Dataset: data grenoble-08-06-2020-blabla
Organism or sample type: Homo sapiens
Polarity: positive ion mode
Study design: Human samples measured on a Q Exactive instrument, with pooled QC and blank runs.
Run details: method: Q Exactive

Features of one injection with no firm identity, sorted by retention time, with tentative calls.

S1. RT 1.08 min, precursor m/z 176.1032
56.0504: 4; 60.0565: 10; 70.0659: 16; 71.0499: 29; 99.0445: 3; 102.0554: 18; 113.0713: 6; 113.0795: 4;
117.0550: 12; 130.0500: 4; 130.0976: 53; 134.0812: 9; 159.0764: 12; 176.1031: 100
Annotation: Tentatively 5-Guanidino-2-hydroxypentanoic acid, N=C(N)NCCCC(O)C(=O)O (C6H13N3O3, [M+H]+).
Peaks:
  176.1031 C6H14N3O3+ (precursor)
  159.0764 C6H11N2O3+ (loss of NH3)
  134.0812 C5H12NO3+ (loss of CH2N2)
  130.0976 C5H12N3O+ (loss of CH2O2)
  130.0500 C5H8NO3+ (loss of CH6N2)
  117.0550 C5H9O3+ (loss of CH5N3)
  113.0713 C5H9N2O+ (loss of CH5NO2)
  102.0554 C4H8NO2+ (loss of C2H6N2O)
  99.0445 C5H7O2+ (loss of CH7N3O)
  71.0499 C4H7O+
  70.0659 C4H8N+
  56.0504 C3H6N+
Ranked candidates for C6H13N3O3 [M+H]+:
  5-Guanidino-2-hydroxypentanoic acid, N=C(N)NCCCC(O)C(=O)O (61%)
  not listed (39%)

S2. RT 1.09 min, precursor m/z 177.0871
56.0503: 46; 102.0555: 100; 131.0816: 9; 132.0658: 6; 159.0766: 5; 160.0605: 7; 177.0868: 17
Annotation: Likely Ethylenediaminediacetic acid, O=C(O)CNCCNCC(=O)O (C6H12N2O4, [M+H]+). Class: Carboxylic acids and derivatives.
Peaks:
  177.0868 C6H13N2O4+ (precursor)
  160.0605 C6H10NO4+ (loss of NH3)
  159.0766 C6H11N2O3+ (loss of H2O)
  132.0658 C5H10NO3+ (loss of CH3NO)
  131.0816 C5H11N2O2+ (loss of CH2O2)
  102.0555 C4H8NO2+ (*CCNCC(=O)O)
  56.0503 C3H6N+
Ranked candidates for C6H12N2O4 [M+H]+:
  Ethylenediaminediacetic acid, O=C(O)CNCCNCC(=O)O (72%)
  2-[2-aminoethyl(carboxymethyl)amino]acetic acid, NCCN(CC(=O)O)CC(=O)O (11%)
  not listed (17%)

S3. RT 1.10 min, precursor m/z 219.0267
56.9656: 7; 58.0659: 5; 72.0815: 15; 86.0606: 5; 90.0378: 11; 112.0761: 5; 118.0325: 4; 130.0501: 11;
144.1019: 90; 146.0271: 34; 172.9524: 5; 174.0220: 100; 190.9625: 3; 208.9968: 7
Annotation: Small ions: 130.0501 C5H8NO3+, 86.0606 C4H8NO+, 58.0659 C3H8N+. Formula: undetermined. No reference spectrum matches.
